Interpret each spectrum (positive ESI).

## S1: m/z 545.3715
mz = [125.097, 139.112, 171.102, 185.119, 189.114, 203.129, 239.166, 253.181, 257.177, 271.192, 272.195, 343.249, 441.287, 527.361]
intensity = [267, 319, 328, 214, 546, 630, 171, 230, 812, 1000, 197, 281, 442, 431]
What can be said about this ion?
Ion formula probably C29H53O9+. Elutes at 6.9 min.

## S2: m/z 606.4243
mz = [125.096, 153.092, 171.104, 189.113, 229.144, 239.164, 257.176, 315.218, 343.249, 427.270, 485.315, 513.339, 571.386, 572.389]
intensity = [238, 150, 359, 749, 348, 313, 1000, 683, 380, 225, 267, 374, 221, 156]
annotation = ["C8H13O+", "", "C12H13N+•", "C12H15NO+•", "C12H21O4+", "C14H23O3+", "", "C20H29NO2+•", "C19H35O5+", "", "", "C28H49O8+ (C3H11NO2 lost)", "C31H55O9+ (H2O + NH3 lost)", "C31H56O9+•"]
What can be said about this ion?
Ion formula probably C31H60NO10+. Estimated probability 0.86. Elutes at 6.9 min.

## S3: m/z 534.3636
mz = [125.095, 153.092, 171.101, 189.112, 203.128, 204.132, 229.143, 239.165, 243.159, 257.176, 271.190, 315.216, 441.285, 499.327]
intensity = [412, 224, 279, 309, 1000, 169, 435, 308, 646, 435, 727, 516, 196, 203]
annotation = ["C8H13O+", "", "C9H15O3+", "C9H17O4+", "C10H19O4+", "", "C12H21O4+", "C14H23O3+", "C13H23O4+", "", "C15H27O4+", "C17H31O5+", "C24H41O7+ (C3H11NO2 lost)", "C27H47O8+ (H2O + NH3 lost)"]
Which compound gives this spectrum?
Ion formula probably C27H52NO9+. Estimated probability 0.85. Elutes at 7.0 min.

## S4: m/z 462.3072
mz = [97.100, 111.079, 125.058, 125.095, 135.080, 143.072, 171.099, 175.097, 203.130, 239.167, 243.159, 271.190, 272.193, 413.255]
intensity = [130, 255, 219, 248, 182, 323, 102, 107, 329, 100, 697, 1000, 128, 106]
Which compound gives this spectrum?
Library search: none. No formula scored well. Small ions: 135.080 C9H11O+, 97.100 C7H13+. Elutes at 7.0 min.

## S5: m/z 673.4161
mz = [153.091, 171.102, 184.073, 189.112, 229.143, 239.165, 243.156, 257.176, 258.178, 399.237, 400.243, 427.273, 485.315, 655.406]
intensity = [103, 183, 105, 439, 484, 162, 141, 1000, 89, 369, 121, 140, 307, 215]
annotation = ["C9H13O2+", "C9H15O3+", "C9H12O4+•", "C9H17O4+", "C12H21O4+", "", "C13H23O4+", "", "", "C21H35O7+", "C21H36O7+•", "", "", "C35H59O11+ (H2O lost)"]
Best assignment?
Ion formula probably C35H61O12+. Estimated probability 0.67. Elutes at 7.0 min.

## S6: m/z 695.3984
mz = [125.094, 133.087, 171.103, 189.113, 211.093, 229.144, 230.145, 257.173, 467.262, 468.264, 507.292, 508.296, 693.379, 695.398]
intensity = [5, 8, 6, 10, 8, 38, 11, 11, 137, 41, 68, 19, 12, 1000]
annotation = ["", "", "", "", "C9H16NaO4+", "C12H21O4+", "", "", "", "", "", "", "", "precursor"]
Identity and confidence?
Ion formula probably C35H60NaO12+. Estimated probability 0.66. Elutes at 7.0 min.

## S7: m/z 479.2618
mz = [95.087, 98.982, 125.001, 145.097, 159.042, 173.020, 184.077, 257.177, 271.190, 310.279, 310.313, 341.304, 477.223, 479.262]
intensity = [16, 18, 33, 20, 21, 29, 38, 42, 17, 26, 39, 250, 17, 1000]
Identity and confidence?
Composition C24H40NaO8+; not identified further. Another ion of the same compound would help confirm this. Elutes at 7.0 min.

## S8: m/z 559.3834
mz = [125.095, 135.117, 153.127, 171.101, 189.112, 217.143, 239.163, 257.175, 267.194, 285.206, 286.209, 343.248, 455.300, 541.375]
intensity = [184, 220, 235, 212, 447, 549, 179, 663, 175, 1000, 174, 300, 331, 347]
annotation = ["C8H13O+", "C10H15+", "C10H17O+", "C9H15O3+", "C9H17O4+", "C11H21O4+", "C14H23O3+", "C14H25O4+", "C16H27O3+", "C16H29O4+", "", "C19H35O5+", "C25H43O7+", "C30H53O8+ (H2O lost)"]
What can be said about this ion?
Ion formula probably C30H55O9+. Estimated probability 0.65. Elutes at 7.1 min.

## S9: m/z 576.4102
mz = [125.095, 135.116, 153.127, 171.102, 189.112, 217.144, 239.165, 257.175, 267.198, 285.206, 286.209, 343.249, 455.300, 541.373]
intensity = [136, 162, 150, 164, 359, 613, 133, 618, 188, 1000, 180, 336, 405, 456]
annotation = ["C8H13O+", "C10H15+", "C10H17O+", "C12H13N+•", "C9H17O4+", "C11H21O4+", "C14H23O3+", "", "C19H25N+•", "C16H29O4+", "", "C19H35O5+", "", "C30H53O8+ (H2O + NH3 lost)"]
What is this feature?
Ion formula probably C30H58NO9+. Estimated probability 0.69. Elutes at 7.1 min.

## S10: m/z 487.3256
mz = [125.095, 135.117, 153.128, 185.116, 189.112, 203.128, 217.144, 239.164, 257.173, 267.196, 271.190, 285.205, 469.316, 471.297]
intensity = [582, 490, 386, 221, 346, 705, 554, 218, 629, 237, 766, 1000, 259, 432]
annotation = ["C8H13O+", "C10H15+", "C10H17O+", "C10H17O3+", "C9H17O4+", "C10H19O4+", "C11H21O4+", "C14H23O3+", "C14H25O4+", "C16H27O3+", "C15H27O4+", "C16H29O4+", "C26H45O7+ (H2O lost)", "C25H43O8+ (CH4 lost)"]
What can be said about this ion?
Ion formula probably C26H47O8+. Another ion of the same compound would help confirm this. Estimated probability 0.86. Elutes at 7.2 min.

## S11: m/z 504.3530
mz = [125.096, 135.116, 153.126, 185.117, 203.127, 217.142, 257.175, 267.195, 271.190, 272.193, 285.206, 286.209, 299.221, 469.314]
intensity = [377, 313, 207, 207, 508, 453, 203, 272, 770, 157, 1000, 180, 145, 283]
annotation = ["C8H13O+", "C10H15+", "C10H17O+", "C10H17O3+", "C10H19O4+", "C11H21O4+", "", "C16H27O3+", "C15H27O4+", "", "C16H29O4+", "", "C17H31O4+", "C26H45O7+ (H2O + NH3 lost)"]
What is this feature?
Composition C26H50NO8+; not identified further. A better scan would help confirm this. Estimated probability 0.94. Elutes at 7.2 min.

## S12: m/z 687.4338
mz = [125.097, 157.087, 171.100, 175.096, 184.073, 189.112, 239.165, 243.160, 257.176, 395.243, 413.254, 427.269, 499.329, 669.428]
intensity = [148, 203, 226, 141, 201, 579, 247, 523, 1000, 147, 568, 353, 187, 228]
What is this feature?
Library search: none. No formula scored well. Elutes at 7.2 min.

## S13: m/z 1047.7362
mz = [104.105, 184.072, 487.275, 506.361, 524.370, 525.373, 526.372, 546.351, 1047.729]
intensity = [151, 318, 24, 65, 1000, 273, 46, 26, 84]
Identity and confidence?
Composition C52H109N2O14P2+; not identified further. Much of the strong signal is not assigned to this ion. Elutes at 7.3 min.

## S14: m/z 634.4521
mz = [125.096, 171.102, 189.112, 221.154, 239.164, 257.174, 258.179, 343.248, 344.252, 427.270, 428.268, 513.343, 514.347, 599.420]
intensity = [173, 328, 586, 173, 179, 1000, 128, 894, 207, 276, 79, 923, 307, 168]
annotation = ["C8H13O+", "C9H15O3+", "C9H17O4+", "C14H21O2+", "C14H23O3+", "C14H25O4+", "", "C19H35O5+", "", "", "", "", "", ""]
Best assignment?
Ion formula probably C33H64NO10+. Estimated probability 0.69. Elutes at 7.3 min.

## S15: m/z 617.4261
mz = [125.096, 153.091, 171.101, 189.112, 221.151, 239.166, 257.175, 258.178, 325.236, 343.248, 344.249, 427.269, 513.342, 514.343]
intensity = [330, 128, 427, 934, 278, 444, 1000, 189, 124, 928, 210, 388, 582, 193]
annotation = ["C8H13O+", "C9H13O2+", "C9H15O3+", "C9H17O4+", "C14H21O2+", "", "C14H25O4+", "", "C19H33O4+", "C19H35O5+", "", "C23H39O7+", "C28H49O8+", ""]
Best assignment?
Ion C33H61O10+, likely [M+H]+ of C33H60O10; structure open. Estimated probability 0.79. Elutes at 7.3 min.
Candidates for C33H60O10 [M+H]+, with the chance of each: CC(C)(CO)COC(=O)CCCCCCCC(=O)OCC(C)(C)COC(=O)CCCCCCCC(=O)OCC(C)(C)CO (in silico) (0.10) | none of these (0.90)

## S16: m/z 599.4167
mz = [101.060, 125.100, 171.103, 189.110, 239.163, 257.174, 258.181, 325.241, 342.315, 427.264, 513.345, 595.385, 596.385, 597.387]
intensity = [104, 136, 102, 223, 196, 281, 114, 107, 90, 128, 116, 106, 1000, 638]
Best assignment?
Ion formula probably C33H59O9+. Another ion of the same compound would help confirm this. Much of the strong signal is not assigned to this ion. Elutes at 7.3 min.

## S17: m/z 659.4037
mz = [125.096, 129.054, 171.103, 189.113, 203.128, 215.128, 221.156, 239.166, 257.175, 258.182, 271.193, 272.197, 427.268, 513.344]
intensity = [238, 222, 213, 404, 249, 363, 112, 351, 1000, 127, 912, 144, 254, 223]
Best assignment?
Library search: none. Candidate ion formulas, none certain: C40H55N2O6+ (90% of fragment height). Neutral losses: C6H10O4 to 513.344. Elutes at 7.4 min.

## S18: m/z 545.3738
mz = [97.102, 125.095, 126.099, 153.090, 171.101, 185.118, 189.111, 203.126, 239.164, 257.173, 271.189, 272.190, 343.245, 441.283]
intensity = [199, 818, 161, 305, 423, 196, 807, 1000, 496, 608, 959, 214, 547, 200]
annotation = ["C7H13+", "C8H13O+", "", "C9H13O2+", "C9H15O3+", "", "C9H17O4+", "C10H19O4+", "C14H23O3+", "C14H25O4+", "C15H27O4+", "", "C19H35O5+", "C24H41O7+"]
Annotation?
Ion formula probably C29H53O9+. Estimated probability 0.65. Elutes at 7.4 min.

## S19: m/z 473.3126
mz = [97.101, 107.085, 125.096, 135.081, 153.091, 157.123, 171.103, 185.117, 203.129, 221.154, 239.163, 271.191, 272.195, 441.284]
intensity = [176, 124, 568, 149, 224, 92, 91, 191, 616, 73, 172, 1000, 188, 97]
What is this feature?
Ion formula probably C25H45O8+. Another ion of the same compound would help confirm this. Elutes at 7.5 min.

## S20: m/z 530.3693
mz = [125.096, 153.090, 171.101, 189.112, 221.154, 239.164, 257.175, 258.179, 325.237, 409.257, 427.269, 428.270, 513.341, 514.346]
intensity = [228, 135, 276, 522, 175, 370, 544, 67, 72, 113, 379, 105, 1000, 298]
annotation = ["C8H13O+", "C9H13O2+", "C9H15O3+", "C9H17O4+", "C14H21O2+", "C14H23O3+", "C14H25O4+", "", "C19H33O4+", "", "C23H39O7+", "", "C28H49O8+ (NH3 lost)", ""]
What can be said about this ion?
Ion formula probably C28H52NO8+. Estimated probability 0.84. Elutes at 7.9 min.

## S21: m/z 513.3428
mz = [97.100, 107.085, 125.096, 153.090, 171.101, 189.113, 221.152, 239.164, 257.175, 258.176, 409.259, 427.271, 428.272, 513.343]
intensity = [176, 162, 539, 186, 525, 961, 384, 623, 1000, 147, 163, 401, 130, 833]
annotation = ["C7H13+", "C8H11+", "C8H13O+", "C9H13O2+", "C9H15O3+", "C9H17O4+", "C14H21O2+", "C14H23O3+", "C14H25O4+", "", "C23H37O6+", "", "", "precursor"]
What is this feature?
Ion formula probably C28H49O8+. Possibly formed in the source. Estimated probability 0.90. Elutes at 7.9 min.

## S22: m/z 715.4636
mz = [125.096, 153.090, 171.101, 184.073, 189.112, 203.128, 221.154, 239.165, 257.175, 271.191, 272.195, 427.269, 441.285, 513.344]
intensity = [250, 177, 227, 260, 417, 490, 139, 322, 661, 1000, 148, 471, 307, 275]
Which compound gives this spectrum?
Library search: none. Candidate ion formulas, none certain: C39H63N4O8+ (100% of fragment height). Elutes at 8.0 min.

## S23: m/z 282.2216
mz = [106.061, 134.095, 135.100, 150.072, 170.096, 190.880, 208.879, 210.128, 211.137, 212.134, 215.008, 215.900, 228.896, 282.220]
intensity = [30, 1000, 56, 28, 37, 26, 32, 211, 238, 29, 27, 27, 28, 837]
annotation = ["", "C9H12N+", "", "", "", "", "", "C15H16N+ (C5H12 lost)", "", "", "", "", "", "precursor"]
What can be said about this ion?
[M+H]+ of C20H27N; best candidate, uncertain: N-phenyl-4-(2,4,4-trimethylpentan-2-yl)aniline, CC(C)(C)CC(C)(C)c1ccc(Nc2ccccc2)cc1. A better scan would help confirm this. Estimated probability 0.52. Elutes at 8.1 min.
Candidates for C20H27N [M+H]+, with the chance of each: N-phenyl-4-(2,4,4-trimethylpentan-2-yl)aniline, CC(C)(C)CC(C)(C)c1ccc(Nc2ccccc2)cc1 (0.52) | DBDPA, CC(C)(C)c1ccc(Nc2ccc(C(C)(C)C)cc2)cc1 (0.09) | 4-(2-methylheptan-2-yl)-N-phenylaniline, CCCCCC(C)(C)c1ccc(Nc2ccccc2)cc1 (0.05) | none of these (0.34)

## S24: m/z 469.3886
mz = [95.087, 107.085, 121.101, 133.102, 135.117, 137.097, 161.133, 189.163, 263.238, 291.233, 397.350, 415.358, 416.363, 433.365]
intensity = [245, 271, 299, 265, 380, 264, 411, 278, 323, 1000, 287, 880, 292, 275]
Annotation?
Ion formula probably C28H53O5+. A better scan would help confirm this. Elutes at 8.3 min.

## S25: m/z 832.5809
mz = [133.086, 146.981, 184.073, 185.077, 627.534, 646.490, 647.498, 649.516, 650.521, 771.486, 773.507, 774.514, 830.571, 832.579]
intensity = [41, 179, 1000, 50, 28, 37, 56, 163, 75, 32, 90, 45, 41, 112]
annotation = ["", "C2H5NaO4P+", "", "", "", "", "", "", "", "", "C43H75NaO8P+ (C3H9N lost)", "", "", "precursor"]
Identity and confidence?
Ion formula probably C46H84NNaO8P+. Estimated probability 0.61. Elutes at 8.3 min.

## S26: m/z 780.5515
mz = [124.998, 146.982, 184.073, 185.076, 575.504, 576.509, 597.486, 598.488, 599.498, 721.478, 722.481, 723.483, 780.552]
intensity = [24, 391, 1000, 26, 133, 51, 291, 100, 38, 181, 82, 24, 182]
annotation = ["", "C2H5NaO4P+", "", "", "", "", "", "", "", "C39H71NaO8P+ (C3H9N lost)", "", "", "precursor"]
Annotation?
Ion formula probably C42H80NNaO8P+. Estimated probability 0.62. Elutes at 8.4 min.

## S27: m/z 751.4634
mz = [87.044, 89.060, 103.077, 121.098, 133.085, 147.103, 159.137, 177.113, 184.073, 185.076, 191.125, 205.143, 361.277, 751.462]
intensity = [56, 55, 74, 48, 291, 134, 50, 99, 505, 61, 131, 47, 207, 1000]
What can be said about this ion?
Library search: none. No formula scored well. Small ions: 89.060 C4H9O2+, 87.044 C4H7O2+. Elutes at 8.7 min.

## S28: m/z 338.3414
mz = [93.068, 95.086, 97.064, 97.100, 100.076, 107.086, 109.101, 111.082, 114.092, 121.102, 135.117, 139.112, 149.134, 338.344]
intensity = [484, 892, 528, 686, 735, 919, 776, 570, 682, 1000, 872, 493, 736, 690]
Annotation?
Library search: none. No formula scored well. Small ions: 139.112 C9H15O+, 135.117 C10H15+, 114.092 C6H12NO+, 109.101 C8H13+, 107.086 C8H11+, 100.076 C5H10NO+, 97.100 C7H13+, 95.086 C7H11+. Elutes at 9.1 min.

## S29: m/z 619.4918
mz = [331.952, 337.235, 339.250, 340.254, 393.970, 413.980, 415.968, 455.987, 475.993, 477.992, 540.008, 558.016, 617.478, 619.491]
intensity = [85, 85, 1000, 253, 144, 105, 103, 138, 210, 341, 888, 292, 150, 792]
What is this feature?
Ion formula probably C36H68NaO6+. Another ion of the same compound would help confirm this. Much of the strong signal is not assigned to this ion. Elutes at 9.1 min.

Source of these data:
Sample origin: Homo sapiens
Acquired on: maXis
Material: plasma
Project: S aureus infection biomarkers
Tags: GNPS, Metabolomics, plasma, human
Repository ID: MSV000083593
